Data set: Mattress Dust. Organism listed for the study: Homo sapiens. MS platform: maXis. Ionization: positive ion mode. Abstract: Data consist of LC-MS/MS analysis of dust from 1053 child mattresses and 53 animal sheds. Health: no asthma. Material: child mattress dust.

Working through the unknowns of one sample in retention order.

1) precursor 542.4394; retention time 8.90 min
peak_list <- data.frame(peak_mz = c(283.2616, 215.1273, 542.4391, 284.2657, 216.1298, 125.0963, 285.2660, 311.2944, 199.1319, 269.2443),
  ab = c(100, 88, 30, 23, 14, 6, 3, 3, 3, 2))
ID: Ion formula probably C31H60NO6+. Estimated probability 0.67.
Peak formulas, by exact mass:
  542.4391: precursor
  283.2616: C18H35O2+
  215.1273: C11H19O4+
  125.0963: C8H13O+
Structure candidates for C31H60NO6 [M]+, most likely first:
  CCCCCCCCCCCCCCCC(=O)OCC[N+](C)(C)CCOC(=O)CCCCCCCC(=O)O (in silico) (0.15)
  other (0.85)

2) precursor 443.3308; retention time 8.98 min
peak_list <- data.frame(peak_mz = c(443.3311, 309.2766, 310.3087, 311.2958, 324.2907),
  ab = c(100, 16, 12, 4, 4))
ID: C23H48NaO6+; most likely C23H48O6 as [M+Na]+. No structure assigned. Likely class: Organooxygen compounds. Another ion of the same compound would help confirm this. Estimated probability 0.82.
Peak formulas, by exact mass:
  443.3311: precursor
  311.2958: C20H39O2+ (loss of C3H9NaO4)

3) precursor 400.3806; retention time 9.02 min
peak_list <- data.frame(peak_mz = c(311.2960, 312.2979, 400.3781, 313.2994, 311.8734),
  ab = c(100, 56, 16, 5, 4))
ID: [M]+ of C24H50NO3; a weak lead is 2-hydroxyethyl-dimethyl-(2-octadecanoyloxyethyl)azanium, CCCCCCCCCCCCCCCCCC(=O)OCC[N+](C)(C)CCO or something close to it. Estimated probability 0.59.
Peak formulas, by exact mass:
  400.3781: precursor
  311.2960: C20H39O2+ (loss of C4H11NO)
Structure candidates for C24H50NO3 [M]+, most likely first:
  2-hydroxyethyl-dimethyl-(2-octadecanoyloxyethyl)azanium, CCCCCCCCCCCCCCCCCC(=O)OCC[N+](C)(C)CCO (0.59)
  other (0.41)
